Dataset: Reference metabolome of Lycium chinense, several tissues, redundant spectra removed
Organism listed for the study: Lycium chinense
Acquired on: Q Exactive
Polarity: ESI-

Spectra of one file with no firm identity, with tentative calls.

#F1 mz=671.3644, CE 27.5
strong (>30%): 59.0138 [C2H3O2-] 71.0138 [C3H3O2-] 611.3431 629.3538
medium (5-30%): 73.0295 [C3H5O2-] 85.0295 [C4H5O2-] 89.0244 [C3H5O3-] 101.0244 [C4H5O3-] 113.0245 [C5H5O3-] 630.3573
Assignment: Tentative composition C34H55O13-.

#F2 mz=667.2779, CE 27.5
strong (>30%): 171.1027 [C9H15O3-] 277.2172 635.2511 [C36H35N4O7- loss of CH4O] 667.2770 [precursor]
medium (5-30%): 211.0883 [C13H11N2O-] 237.0668 [C14H9N2O2-] 253.0925 489.1931 533.1832 [C31H25N4O5- loss of C6H14O3] 636.2563
Assignment: Tentative composition C37H39N4O8-.

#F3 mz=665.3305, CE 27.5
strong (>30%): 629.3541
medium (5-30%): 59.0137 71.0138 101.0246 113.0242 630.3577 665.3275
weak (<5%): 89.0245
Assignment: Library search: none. No formula scored well. Mass differences fit HCl to 629.3541. Fragments with one fitting formula: 113.0242 C5H5O3-, 101.0246 C4H5O3-, 71.0138 C3H3O2-, 59.0137 C2H3O2-.

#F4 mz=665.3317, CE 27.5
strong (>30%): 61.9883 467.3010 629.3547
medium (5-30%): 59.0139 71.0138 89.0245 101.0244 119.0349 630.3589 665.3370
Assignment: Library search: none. No formula scored well. Fragments with one fitting formula: 101.0244 C4H5O3-, 89.0245 C3H5O3-, 71.0138 C3H3O2-, 59.0139 C2H3O2-. Commonly read as 89.0245 (lactate), though other structures fit.

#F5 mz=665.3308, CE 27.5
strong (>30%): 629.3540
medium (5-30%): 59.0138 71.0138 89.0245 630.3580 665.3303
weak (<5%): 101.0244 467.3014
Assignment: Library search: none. No formula scored well. Fragments with one fitting formula: 89.0245 C3H5O3-, 71.0138 C3H3O2-, 59.0138 C2H3O2-.

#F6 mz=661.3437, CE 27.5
strong (>30%): 71.0139 [C3H3O2-] 80.9651 87.0089 [C3H3O3-] 277.2180 [C18H29O2-] 341.1082 577.2695
medium (5-30%): 89.0246 [C3H5O3-] 101.0244 [C4H5O3-] 113.0242 [C5H5O3-] 323.0985 [C12H19O10-]
Assignment: Tentative composition C32H53O14-.

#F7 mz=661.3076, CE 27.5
strong (>30%): 225.1130 [C12H17O4-] 661.3080 [precursor]
medium (5-30%): 59.0138 [C2H3O2-] 71.0138 [C3H3O2-] 89.0245 [C3H5O3-] 99.0088 [C4H3O3-] 155.1079 [C9H15O2-] 181.1234 [C11H17O2-] 207.1027 [C12H15O3-] 243.1234
Assignment: Tentatively the lipid MGDG 22:4;O5 (C31H50O15, [M-H]-).

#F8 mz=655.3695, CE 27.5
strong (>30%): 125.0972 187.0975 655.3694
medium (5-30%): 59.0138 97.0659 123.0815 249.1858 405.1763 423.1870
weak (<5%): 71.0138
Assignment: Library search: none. No formula scored well. Fragments with one fitting formula: 125.0972 C8H13O-, 123.0815 C8H11O-, 97.0659 C6H9O-, 59.0138 C2H3O2-.

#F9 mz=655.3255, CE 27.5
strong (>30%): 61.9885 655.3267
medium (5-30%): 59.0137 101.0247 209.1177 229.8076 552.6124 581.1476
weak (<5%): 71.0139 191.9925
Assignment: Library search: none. No formula scored well. Fragments with one fitting formula: 101.0247 C4H5O3-, 71.0139 C3H3O2-, 59.0137 C2H3O2-.

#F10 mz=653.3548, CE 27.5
strong (>30%): 59.0138 [C2H3O2-] 71.0138 [C3H3O2-] 113.0245 [C5H5O3-] 611.3433
medium (5-30%): 85.0295 [C4H5O2-] 89.0245 [C3H5O3-] 101.0244 [C4H5O3-] 125.0246 [C6H5O3-] 143.0350 [C6H7O4-] 593.3328 [C32H49O10- loss of C2H4O2]
Assignment: Likely formula C34H54O12 ([M-H]-, ion C34H53O12-).

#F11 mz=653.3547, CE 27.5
strong (>30%): 59.0138 [C2H3O2-] 71.0138 [C3H3O2-] 113.0245 [C5H5O3-] 611.3430
medium (5-30%): 85.0295 [C4H5O2-] 89.0244 [C3H5O3-] 101.0244 [C4H5O3-] 125.0245 [C6H5O3-] 143.0350 [C6H7O4-] 593.3322
Assignment: Likely formula C34H54O12 ([M-H]-, ion C34H53O12-). Likely class: Prenol lipids.

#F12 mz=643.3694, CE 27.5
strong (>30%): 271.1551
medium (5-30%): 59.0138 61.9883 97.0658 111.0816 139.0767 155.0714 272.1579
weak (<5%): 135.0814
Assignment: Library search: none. No formula scored well. Fragments with one fitting formula: 111.0816 C7H11O-, 97.0658 C6H9O-, 59.0138 C2H3O2-.

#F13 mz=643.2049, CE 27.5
strong (>30%): 643.2045 [precursor]
medium (5-30%): 496.1356 508.1749 [C26H26N3O8- loss of C7H5NO2] 510.1518 [C25H24N3O9- loss of C8H7NO] 511.1589 571.1814
weak (<5%): 507.1686 523.1969 538.1492 [C26H24N3O10- loss of C7H7N] 544.1644 [C30H26NO9- loss of C3H5N3O]
Assignment: Tentative composition C33H31N4O10-.

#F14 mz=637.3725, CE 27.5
strong (>30%): 78.9591 [O3P-] 152.9959 [C3H6O5P-] 255.2329 [C16H31O2-] 619.3614 [C31H56O10P- loss of H2O] 637.3711 [precursor]
medium (5-30%): 96.9697 [H2O4P-] 201.1135 [C10H17O4-] 209.1182 [C12H17O3-] 391.2257 [C19H36O6P-] 409.2345
Assignment: Tentatively the lipid PA 28:1;O3 (C31H59O11P, [M-H]-).

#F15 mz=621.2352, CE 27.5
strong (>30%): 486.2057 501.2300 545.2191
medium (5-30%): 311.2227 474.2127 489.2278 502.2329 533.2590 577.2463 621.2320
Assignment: Likely formula C35H34N4O7 ([M-H]-, ion C35H33N4O7-).

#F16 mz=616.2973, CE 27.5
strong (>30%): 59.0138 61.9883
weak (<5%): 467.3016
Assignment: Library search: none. Tentative formulas, best first: C29H46NO13- (91% of fragment height). Under C29H46NO13-: peaks explained: 467.3016 C26H43O7-, 59.0138 C2H3O2-.

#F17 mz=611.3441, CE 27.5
strong (>30%): 59.0138 [C2H3O2-] 71.0138 [C3H3O2-] 85.0295 [C4H5O2-] 89.0244 [C3H5O3-] 101.0244 [C4H5O3-] 113.0245 [C5H5O3-] 611.3430 [precursor]
medium (5-30%): 73.0294 [C3H5O2-] 119.0350 [C4H7O4-] 161.0455 [C6H9O5-]
Assignment: Tentative composition C32H51O11-.

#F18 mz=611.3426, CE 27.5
strong (>30%): 59.0138 [C2H3O2-] 71.0138 [C3H3O2-] 85.0295 [C4H5O2-] 89.0244 [C3H5O3-] 101.0244 [C4H5O3-] 113.0245 [C5H5O3-] 611.3428 [precursor]
medium (5-30%): 73.0294 [C3H5O2-] 119.0350 [C4H7O4-] 161.0456 [C6H9O5-]
Assignment: Tentative composition C32H51O11-.

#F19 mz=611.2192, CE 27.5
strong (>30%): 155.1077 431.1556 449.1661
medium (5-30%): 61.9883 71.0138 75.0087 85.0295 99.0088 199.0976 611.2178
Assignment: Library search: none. Tentative formulas, best first: C38H31N2O6- (92% of fragment height). Mass differences fit C6H10O5 to 449.1661, C6H12O6 to 431.1556. Fragments with one fitting formula: 99.0088 C4H3O3-, 85.0295 C4H5O2-, 75.0087 C2H3O3-, 71.0138 C3H3O2-.

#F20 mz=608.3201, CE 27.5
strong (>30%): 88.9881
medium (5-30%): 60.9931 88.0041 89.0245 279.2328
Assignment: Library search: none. Tentative formulas, best first: C28H51NO11P- (92% of fragment height). If right, neutral C28H52NO11P, [M-H]-. Under C28H51NO11P-: fragments: 279.2328 C18H31O2-, 89.0245 C3H5O3-, 88.9881 C2HO4-, 88.0041 C2H2NO3-, 60.9931 CHO3-.

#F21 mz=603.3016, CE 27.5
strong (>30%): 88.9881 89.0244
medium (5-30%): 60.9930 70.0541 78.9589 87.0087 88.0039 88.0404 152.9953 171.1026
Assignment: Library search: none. No formula scored well. Fragments with one fitting formula: 89.0244 C3H5O3-, 88.0404 C3H6NO2-, 87.0087 C3H3O3-. Commonly read as 89.0244 (lactate), though other structures fit.

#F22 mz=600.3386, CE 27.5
strong (>30%): 88.0404 [C3H6NO2-] 600.3387 [precursor]
medium (5-30%): 59.0138 [C2H3O2-] 61.9882 71.0139 [C3H3O2-] 101.0245 [C4H5O3-] 115.0037 [C4H3O4-] 132.0304 [C4H6NO4-] 484.3287 [C26H46NO7- loss of C4H4O4] 485.3117 [C26H45O8- loss of C4H5NO3]
Assignment: Tentative composition C30H50NO11-.

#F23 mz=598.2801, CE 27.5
strong (>30%): 128.0355 [C5H6NO3-] 143.0462 [C5H7N2O3-] 306.0767 [C10H16N3O6S-]
medium (5-30%): 74.0248 [C2H4NO2-] 99.0564 [C4H7N2O-] 160.0074 [C5H6NO3S-] 210.0885 [C9H12N3O3-] 254.0782 272.0889 [C10H14N3O6-] 288.0662 [C10H14N3O5S-]
Assignment: Likely formula C28H45N3O9S ([M-H]-, ion C28H44N3O9S-). Likely class: Carboxylic acids and derivatives.

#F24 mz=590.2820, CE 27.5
strong (>30%): 61.9883 71.0139 [C3H3O2-] 277.2176 [C18H29O2-] 527.2865
medium (5-30%): 75.0088 [C2H3O3-] 85.0296 [C4H5O2-] 113.0247 [C5H5O3-] 152.9955 279.2335 [C18H31O2-] 528.2889
Assignment: Tentative composition C27H44NO13-.

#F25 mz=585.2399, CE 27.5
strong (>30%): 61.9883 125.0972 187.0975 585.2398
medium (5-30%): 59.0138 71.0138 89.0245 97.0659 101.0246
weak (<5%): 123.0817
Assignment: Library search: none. No formula scored well. Fragments with one fitting formula: 125.0972 C8H13O-, 123.0817 C8H11O-, 101.0246 C4H5O3-, 97.0659 C6H9O-, 89.0245 C3H5O3-, 71.0138 C3H3O2-, 59.0138 C2H3O2-.

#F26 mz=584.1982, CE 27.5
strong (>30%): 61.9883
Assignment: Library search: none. Tentative formulas, best first: C26H34NO14- (82% of fragment height).

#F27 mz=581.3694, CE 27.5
strong (>30%): 59.0138 [C2H3O2-]
Assignment: Tentative composition C32H53O9-.

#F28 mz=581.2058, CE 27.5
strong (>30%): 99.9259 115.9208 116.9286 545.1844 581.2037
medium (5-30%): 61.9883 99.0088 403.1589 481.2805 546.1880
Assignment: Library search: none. No formula scored well. Fragments with one fitting formula: 99.0088 C4H3O3-.

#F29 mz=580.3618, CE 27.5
strong (>30%): 78.9590 [O3P-] 281.2484 506.3250 [C25H49NO7P- loss of C3H6O2]
medium (5-30%): 59.0138 [C2H3O2-] 80.9652 152.9960 [C3H6O5P-] 196.8947 224.0692 [C7H15NO5P-] 282.2508 507.3282
Assignment: Ion formula C28H55NO9P-; adduct and structure open.

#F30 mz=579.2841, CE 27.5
strong (>30%): 80.9652 [HO3S-] 579.2840 [precursor]
medium (5-30%): 71.0138 [C3H3O2-] 78.9859 [CH3O2S-] 79.9573 94.9808 [CH3O3S-] 152.9864 [C3H5O5S-] 164.9862 [C4H5O5S-] 225.0073 [C6H9O7S-] 281.2487 [C18H33O2-]
Assignment: Probably SQMG 18:2, C27H48O11S, as [M-H]-.

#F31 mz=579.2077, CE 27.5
strong (>30%): 59.0138 [C2H3O2-] 327.1235 339.1236 [C20H19O5-]
medium (5-30%): 126.9043 271.0250 297.0762 300.0273 309.0777 [C18H13O5-] 312.0999 324.0996
Assignment: [M+CH3COO]- of C26H32O11; probably Dehydrodiconiferyl alcohol 4-O-beta-D-glucopyranoside, COc1cc(C2Oc3c(OC)cc(C=CCO)cc3C2CO)ccc1OC1OC(CO)C(O)C(O)C1O or a near isomer.
Structure candidates for C26H32O11 [M+CH3COO]-, most likely first: 0.35 Dehydrodiconiferyl alcohol 4-O-beta-D-glucopyranoside, COc1cc(C2Oc3c(OC)cc(C=CCO)cc3C2CO)ccc1OC1OC(CO)C(O)C(O)C1O | 0.10 COc1cc(C2Oc3c(OC)cc(C=CCO)cc3C2COC2OC(CO)C(O)C(O)C2O)ccc1O | 0.10 COc1cc(C2Oc3c(OC)cc(C=CCOC4OC(CO)C(O)C(O)C4O)cc3C2CO)ccc1O | 0.04 COc1cc(C2Oc3c(OC)cc(C4(O)CC4)cc3C2CO)ccc1OC1OC(CO)C(O)C(O)C1O | 0.41 none of these

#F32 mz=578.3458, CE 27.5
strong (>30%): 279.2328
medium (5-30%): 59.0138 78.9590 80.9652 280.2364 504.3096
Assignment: Tentative composition C28H53NO9P-.

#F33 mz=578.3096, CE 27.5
strong (>30%): 78.9590 [O3P-] 578.3096 [precursor]
medium (5-30%): 96.9696 [H2O4P-] 152.9958 [C3H6O5P-] 171.0063 [C3H8O6P-]
Assignment: Likely formula C27H50NO10P ([M-H]-, ion C27H49NO10P-).

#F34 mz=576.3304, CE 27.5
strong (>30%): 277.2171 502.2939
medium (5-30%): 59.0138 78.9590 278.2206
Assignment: Tentative composition C28H51NO9P-.
